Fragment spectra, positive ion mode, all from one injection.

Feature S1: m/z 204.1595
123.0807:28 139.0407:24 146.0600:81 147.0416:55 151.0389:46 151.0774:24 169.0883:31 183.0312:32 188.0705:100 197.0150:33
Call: Ion C10H22NO3+, likely [M+NH4]+ of C10H18O3; structure open. Some main peaks are unassigned, so the spectrum may be mixed. It comes off at 1.3 min.

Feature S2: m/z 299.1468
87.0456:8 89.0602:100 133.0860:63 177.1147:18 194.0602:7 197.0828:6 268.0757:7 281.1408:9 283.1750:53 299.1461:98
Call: Best ion formula, uncertain: C13H24NaO6+. This scan alone may not settle the call. Confidence 0.80. It comes off at 1.3 min.
Peak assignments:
- 299.1461 precursor
- 133.0860 C6H13O3+
- 89.0602 C4H9O2+

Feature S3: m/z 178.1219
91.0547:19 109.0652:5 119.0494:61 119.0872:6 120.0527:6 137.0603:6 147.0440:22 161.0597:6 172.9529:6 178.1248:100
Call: Mass differences fit C3H9N to 119.0494. Low-mass fragments fit 109.0652 C7H9O+, 91.0547 C7H7+. Commonly read as 91.0547 (benzyl or tropylium), though other structures fit. It comes off at 1.3 min.

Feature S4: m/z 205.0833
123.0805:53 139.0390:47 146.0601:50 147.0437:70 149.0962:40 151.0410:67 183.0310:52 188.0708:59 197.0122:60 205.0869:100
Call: Low-mass fragments fit 149.0962 C10H13O+, 139.0390 C7H7O3+. It comes off at 1.4 min.

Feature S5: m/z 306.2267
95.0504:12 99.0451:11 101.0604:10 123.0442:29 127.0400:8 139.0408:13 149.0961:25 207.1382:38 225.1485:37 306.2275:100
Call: Best ion formula, uncertain: C15H32NO5+. This spectrum alone may not be enough to confirm it. Confidence 0.53. It comes off at 1.4 min.
Peak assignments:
- 306.2275 precursor
- 225.1485 C13H21O3+ (C2H11NO2 lost)
- 207.1382 C13H19O2+ (C2H13NO3 lost)
- 149.0961 C10H13O+
- 127.0400 C6H7O3+
- 123.0442 C7H7O2+
- 101.0604 C5H9O2+
- 99.0451 C5H7O2+

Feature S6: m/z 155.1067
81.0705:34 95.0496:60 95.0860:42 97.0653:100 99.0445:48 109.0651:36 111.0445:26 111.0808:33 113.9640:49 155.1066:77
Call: Ion C9H15O2+, likely [M+H]+ of C9H14O2; structure open. Confidence 0.84. It comes off at 1.4 min.
Peak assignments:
- 155.1066 precursor
- 111.0808 C7H11O+ (C2H4O lost)
- 111.0445 C6H7O2+ (C3H8 lost)
- 109.0651 C7H9O+ (C2H6O lost)
- 99.0445 C5H7O2+ (C4H8 lost)
- 97.0653 C6H9O+ (C3H6O lost)
- 95.0860 C7H11+ (C2H4O2 lost)
- 95.0496 C6H7O+ (C3H8O lost)
- 81.0705 C6H9+ (C3H6O2 lost)

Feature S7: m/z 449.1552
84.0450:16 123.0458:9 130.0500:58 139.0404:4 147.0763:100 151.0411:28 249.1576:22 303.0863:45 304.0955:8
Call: Ion C21H25N2O9+, likely [M+H]+ of C21H24N2O9; structure open. Confidence 0.88. It comes off at 1.4 min.
Ranked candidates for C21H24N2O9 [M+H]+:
- NC(=O)CCC(NCc1c(O)cc(O)c2c1OC(c1ccc(O)c(O)c1)C(O)C2)C(=O)O (in silico), p=0.15
- something else, p=0.85
Peak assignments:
- 303.0863 C16H15O6+
- 147.0763 C5H11N2O3+
- 130.0500 C5H8NO3+
- 84.0450 C4H6NO+

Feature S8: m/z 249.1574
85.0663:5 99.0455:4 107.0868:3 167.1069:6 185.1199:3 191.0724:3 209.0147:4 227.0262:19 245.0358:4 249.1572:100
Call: Ion formula C12H22N2NaO2+; adduct and structure open. This ion alone may not settle the call. It comes off at 1.4 min.

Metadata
Listed for the study as a whole: Homo sapiens, environmental samples
MS platform: Orbitrap (Q-Exactive)
Preparation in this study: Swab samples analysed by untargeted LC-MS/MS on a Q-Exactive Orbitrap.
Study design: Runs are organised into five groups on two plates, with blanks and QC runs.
Material: swab
